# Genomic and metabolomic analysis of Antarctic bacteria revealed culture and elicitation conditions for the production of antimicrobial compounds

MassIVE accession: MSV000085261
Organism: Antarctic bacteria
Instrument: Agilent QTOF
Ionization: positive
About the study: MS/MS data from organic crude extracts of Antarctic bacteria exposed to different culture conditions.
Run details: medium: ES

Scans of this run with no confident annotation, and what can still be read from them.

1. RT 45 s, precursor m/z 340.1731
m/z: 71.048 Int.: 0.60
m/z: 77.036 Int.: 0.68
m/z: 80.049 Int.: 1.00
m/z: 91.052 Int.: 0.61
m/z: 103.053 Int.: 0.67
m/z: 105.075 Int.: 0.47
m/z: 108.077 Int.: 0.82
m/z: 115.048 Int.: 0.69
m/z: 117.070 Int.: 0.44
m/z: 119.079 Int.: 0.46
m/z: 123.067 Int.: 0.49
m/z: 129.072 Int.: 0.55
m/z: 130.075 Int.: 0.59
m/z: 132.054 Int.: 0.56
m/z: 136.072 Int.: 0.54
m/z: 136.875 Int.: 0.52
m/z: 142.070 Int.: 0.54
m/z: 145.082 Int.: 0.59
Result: Best ion formula, uncertain: C17H26NO6+. Another ion of the same compound would help confirm this. Some main peaks are unassigned, so the spectrum may be mixed.

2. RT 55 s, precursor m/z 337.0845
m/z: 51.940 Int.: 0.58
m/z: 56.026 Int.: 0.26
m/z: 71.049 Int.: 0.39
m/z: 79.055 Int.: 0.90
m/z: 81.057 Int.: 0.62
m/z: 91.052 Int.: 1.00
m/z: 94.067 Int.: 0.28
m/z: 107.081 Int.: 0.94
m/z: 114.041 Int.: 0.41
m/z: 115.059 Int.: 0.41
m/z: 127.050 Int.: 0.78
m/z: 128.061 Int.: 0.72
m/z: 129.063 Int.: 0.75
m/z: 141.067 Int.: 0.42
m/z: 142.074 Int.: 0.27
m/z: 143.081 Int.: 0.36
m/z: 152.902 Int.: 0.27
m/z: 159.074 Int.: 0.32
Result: Fragments with one fitting formula: 79.055 C6H7+.

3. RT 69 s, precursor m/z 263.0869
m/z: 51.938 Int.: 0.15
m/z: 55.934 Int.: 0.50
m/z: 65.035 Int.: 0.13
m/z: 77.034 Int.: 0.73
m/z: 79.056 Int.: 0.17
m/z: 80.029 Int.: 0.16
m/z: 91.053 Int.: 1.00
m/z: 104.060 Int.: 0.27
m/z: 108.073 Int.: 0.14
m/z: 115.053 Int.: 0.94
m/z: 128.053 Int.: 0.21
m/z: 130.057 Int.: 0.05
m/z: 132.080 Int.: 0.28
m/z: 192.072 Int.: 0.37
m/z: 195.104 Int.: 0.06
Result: Formula candidates: C9H15N2O7+, score 0.38; C10H19N2O2S2+, score 0.23.

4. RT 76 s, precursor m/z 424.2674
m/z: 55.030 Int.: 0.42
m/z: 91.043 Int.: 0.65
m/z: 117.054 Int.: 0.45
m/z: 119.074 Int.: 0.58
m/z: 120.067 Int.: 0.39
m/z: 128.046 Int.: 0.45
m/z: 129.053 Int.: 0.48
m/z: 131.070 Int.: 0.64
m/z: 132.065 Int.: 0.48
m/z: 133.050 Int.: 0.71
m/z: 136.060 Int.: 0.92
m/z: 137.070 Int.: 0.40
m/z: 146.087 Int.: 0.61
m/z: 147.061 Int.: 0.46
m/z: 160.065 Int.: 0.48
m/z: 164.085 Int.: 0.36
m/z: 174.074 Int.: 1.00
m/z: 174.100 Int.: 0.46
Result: Fragments with one fitting formula: 132.065 C5H10NO3+, 117.054 C5H9O3+, 55.030 C2H3N2+.

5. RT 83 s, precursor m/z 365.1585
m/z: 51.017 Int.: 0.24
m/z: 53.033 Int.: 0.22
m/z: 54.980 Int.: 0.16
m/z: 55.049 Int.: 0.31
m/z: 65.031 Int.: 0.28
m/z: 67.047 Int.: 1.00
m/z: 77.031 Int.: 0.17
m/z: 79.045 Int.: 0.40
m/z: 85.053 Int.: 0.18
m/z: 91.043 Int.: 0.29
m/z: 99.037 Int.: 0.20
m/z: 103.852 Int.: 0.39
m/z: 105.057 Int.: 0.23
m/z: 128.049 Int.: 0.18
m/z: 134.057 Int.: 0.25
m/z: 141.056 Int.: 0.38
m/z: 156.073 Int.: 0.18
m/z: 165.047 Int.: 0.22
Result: Best ion formula, uncertain: C19H25O7+. This scan alone may not settle the call. Some main peaks are unassigned, so the spectrum may be mixed.

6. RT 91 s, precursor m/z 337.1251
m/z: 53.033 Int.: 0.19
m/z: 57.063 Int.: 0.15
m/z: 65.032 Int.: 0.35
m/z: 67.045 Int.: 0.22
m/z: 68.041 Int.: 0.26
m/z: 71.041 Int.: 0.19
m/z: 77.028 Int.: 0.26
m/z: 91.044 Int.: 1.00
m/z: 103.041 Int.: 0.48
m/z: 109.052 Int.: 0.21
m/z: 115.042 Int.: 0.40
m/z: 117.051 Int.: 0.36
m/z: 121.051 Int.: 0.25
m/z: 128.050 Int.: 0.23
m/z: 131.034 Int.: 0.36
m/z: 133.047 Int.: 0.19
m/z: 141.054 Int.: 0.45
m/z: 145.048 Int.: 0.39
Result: Fragments with one fitting formula: 128.050 C9H6N+.

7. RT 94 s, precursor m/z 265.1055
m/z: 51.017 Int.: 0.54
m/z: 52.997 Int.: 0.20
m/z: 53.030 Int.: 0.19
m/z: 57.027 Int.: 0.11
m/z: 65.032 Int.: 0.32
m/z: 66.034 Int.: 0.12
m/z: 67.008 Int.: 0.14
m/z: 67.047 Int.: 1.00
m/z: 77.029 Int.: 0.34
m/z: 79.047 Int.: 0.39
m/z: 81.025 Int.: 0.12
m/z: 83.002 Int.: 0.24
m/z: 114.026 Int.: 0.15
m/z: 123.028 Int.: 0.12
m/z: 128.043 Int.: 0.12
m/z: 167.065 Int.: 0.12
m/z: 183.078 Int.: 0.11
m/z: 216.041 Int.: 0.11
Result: Best ion formula, uncertain: C14H17O5+. This scan alone may not settle the call. Some main peaks are unassigned, so the spectrum may be mixed.

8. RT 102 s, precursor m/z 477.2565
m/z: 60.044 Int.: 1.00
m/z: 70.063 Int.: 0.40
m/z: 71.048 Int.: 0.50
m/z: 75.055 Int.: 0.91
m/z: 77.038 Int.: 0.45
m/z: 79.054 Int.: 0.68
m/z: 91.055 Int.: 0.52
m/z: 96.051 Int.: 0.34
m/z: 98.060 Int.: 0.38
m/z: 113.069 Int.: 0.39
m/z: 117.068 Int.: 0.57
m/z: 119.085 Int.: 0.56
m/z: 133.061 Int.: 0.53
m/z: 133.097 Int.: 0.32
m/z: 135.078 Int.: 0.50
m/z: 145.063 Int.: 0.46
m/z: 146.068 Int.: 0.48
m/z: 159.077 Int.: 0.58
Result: Fragments with one fitting formula: 75.055 C2H7N2O+, 70.063 C4H8N+, 60.044 C2H6NO+.

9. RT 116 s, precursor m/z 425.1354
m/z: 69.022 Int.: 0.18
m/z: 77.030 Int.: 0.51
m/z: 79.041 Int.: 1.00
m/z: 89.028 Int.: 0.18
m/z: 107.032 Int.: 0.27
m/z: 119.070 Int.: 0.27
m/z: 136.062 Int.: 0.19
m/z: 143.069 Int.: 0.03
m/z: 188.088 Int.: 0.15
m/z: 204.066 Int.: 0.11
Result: Fragments with one fitting formula: 107.032 C3H7O4+. Formula candidates: C19H25N2O7S+, score 0.10.

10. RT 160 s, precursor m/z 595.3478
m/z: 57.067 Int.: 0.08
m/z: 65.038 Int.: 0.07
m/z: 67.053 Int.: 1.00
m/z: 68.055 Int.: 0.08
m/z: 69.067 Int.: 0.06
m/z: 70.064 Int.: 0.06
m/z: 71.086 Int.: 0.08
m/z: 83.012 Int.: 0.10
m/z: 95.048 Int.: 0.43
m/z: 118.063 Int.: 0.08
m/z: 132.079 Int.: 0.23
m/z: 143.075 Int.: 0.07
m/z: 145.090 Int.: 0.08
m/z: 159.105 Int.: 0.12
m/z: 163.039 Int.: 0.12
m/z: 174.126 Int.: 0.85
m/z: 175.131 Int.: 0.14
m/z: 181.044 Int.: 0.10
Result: Fragments with one fitting formula: 71.086 C5H11+, 70.064 C4H8N+.

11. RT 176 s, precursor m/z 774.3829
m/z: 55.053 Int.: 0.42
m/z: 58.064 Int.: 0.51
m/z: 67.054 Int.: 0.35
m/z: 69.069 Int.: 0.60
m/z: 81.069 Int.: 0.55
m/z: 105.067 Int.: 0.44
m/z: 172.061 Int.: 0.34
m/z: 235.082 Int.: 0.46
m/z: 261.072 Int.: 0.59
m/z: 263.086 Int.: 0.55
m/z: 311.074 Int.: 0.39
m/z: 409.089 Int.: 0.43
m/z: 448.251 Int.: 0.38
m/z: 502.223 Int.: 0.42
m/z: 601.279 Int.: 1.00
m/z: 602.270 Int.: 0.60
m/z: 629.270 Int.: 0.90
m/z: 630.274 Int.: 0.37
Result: Fragments with one fitting formula: 69.069 C5H9+, 58.064 C3H8N+, 55.053 C4H7+.
